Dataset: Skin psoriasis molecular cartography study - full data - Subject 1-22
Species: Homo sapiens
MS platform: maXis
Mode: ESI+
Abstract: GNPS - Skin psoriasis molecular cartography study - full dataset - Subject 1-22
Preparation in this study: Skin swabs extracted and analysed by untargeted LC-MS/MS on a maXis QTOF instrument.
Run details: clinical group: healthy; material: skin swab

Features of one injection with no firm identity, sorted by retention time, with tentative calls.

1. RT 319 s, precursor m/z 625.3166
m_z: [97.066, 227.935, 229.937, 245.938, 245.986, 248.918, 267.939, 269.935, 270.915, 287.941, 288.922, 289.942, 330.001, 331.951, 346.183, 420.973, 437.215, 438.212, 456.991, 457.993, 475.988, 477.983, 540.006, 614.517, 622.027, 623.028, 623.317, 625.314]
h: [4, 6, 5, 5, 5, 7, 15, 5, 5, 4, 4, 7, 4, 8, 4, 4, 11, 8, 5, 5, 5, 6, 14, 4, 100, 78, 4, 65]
Best ion formula, uncertain: C30H50NaO12+. A better scan would help confirm this. Some main peaks are unassigned, so the spectrum may be mixed.

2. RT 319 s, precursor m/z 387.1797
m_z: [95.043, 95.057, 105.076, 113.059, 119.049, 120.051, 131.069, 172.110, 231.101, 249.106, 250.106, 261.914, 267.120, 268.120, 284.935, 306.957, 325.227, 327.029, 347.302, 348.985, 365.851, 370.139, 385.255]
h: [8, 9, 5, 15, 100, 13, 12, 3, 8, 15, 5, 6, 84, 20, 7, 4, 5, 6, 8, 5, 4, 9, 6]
Best ion formula, uncertain: C22H27O6+. A better scan would help confirm this.

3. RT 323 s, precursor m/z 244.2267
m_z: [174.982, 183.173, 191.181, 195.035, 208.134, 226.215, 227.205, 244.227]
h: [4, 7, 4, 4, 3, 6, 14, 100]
Composition C14H30NO2+; not identified further. A better scan would help confirm this.

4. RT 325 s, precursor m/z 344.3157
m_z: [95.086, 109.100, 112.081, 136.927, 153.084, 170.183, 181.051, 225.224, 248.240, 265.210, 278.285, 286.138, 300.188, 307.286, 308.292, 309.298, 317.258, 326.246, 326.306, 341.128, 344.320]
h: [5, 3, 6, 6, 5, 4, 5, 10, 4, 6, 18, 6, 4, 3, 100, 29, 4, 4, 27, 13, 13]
Composition C20H42NO3+; not identified further. A better scan would help confirm this.

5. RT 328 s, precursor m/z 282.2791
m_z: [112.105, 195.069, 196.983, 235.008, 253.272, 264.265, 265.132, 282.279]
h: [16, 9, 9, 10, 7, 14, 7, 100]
Best ion formula, uncertain: C18H36NO+.

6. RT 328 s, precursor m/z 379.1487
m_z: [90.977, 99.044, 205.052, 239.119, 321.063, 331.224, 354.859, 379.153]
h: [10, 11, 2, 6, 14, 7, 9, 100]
Best ion formula, uncertain: C21H24NaO5+. This ion alone may not settle the call.

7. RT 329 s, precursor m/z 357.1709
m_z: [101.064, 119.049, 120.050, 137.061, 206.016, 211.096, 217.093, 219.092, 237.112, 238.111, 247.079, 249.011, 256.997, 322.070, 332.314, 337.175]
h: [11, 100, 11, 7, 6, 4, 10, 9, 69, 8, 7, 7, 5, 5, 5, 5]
Best ion formula, uncertain: C21H25O5+. A better scan would help confirm this. (p = 0.78).
Annotated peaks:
119.049 C8H7O+
137.061 C8H9O2+
237.112 C13H17O4+

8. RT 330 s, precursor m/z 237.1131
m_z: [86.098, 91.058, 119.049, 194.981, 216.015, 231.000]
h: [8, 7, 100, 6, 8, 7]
Composition C13H17O4+; not identified further. A better scan would help confirm this. (p = 0.96).
Annotated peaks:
119.049 C8H7O+
